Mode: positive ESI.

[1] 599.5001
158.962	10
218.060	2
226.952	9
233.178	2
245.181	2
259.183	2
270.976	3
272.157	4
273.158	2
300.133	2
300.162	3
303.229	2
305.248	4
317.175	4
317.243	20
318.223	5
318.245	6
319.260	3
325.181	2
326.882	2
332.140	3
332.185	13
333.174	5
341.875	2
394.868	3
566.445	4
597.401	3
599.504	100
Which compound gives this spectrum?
Fragment formulas: 317.243 C21H33O2+, 305.248 C20H33O2+. Ion formula probably C39H67O4+. It comes off at 10.7 min.

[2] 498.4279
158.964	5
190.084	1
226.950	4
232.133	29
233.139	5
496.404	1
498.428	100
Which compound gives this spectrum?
Tentative formulas, best first: C33H56NO2+, score 0.41. It comes off at 10.8 min.

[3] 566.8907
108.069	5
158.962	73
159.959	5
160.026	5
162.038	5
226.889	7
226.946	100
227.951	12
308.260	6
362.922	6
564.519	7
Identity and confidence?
Likely inorganic or metal-containing ion. Confidence 0.80. It comes off at 10.3 min.

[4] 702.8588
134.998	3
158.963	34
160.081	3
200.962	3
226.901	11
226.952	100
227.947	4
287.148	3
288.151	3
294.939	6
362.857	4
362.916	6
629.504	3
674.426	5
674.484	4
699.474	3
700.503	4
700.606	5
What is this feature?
Likely salt cluster ion: C7H14O21P2Na9+. This scan alone may not settle the call. Confidence 0.77. It comes off at 10.3 min.

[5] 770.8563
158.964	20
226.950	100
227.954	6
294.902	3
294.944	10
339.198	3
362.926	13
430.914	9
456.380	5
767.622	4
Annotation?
Likely salt cluster ion: C11H7O18F6Na10+. Confidence 0.90. It comes off at 11.3 min.

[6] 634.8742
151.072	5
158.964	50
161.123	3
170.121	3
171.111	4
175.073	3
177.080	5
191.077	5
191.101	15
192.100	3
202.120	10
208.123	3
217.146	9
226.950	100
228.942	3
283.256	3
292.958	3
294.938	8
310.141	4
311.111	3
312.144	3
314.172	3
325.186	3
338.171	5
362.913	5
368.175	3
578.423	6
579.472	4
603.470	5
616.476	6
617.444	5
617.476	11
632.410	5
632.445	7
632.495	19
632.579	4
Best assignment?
Likely inorganic or metal-containing ion. This scan alone may not settle the call. Confidence 0.78. It comes off at 10.8 min.

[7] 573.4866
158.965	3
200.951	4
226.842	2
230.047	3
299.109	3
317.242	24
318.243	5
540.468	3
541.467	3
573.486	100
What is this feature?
Ion formula probably C35H66NaO4+. This scan alone may not settle the call. Confidence 0.72. It comes off at 10.6 min.

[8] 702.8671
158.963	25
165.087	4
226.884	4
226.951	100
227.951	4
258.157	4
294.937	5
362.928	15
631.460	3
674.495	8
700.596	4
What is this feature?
Likely salt cluster ion: C10O10F15Na6+. Confidence 0.64. It comes off at 10.9 min.

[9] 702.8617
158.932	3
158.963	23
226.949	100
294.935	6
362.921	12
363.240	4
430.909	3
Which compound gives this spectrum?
Likely salt cluster ion: C7H14O21P2Na9+. This scan alone may not settle the call. Confidence 0.68. It comes off at 11.1 min.

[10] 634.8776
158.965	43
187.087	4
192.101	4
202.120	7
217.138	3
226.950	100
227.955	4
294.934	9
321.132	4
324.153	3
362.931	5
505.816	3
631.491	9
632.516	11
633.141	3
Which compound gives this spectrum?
Likely inorganic or metal-containing ion. Confidence 0.80. It comes off at 10.8 min.

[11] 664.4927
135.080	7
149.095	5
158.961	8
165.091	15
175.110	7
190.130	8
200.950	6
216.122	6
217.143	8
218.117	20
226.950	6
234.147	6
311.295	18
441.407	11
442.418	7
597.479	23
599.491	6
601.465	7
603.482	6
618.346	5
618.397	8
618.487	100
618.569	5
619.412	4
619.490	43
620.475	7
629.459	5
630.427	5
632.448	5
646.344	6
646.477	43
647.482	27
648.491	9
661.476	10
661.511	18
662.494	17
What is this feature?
Precursor loses H2O to 646.477, CH2O2 to 618.487. Tentative formulas, best first: C42H66NO5+, score 0.32. It comes off at 10.2 min.

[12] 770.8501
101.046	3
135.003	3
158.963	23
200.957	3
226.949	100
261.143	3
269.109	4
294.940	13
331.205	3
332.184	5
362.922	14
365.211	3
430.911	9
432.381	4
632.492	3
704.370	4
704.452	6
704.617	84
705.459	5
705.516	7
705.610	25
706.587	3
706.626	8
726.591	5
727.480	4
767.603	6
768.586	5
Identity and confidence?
Likely salt cluster ion: C11H7O18F6Na10+. This scan alone may not settle the call. Confidence 0.88. It comes off at 10.9 min.

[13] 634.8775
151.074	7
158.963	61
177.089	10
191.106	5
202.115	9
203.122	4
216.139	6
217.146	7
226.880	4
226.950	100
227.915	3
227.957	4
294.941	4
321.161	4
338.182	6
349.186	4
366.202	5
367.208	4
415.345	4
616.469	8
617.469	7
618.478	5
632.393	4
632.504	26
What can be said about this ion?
Likely inorganic or metal-containing ion. This scan alone may not settle the call. Confidence 0.78. It comes off at 10.7 min.

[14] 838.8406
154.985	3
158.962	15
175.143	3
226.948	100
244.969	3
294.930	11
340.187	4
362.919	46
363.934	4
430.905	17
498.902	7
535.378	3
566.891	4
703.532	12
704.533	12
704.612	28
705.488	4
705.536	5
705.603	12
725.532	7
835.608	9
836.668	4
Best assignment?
Likely salt cluster ion: C12H8O20F6Na11+. Confidence 0.89. It comes off at 11.0 min.

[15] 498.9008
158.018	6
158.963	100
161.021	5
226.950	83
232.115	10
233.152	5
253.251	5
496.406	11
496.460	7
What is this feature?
Likely inorganic or metal-containing ion. This scan alone may not settle the call. Confidence 0.78. It comes off at 10.7 min.

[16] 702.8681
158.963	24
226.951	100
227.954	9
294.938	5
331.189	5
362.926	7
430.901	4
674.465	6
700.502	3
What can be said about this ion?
Likely salt cluster ion: C10O10F15Na6+. Confidence 0.64. It comes off at 10.9 min.

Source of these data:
Source given for the study: animalia
Mass spectrometer: maXis
Preparation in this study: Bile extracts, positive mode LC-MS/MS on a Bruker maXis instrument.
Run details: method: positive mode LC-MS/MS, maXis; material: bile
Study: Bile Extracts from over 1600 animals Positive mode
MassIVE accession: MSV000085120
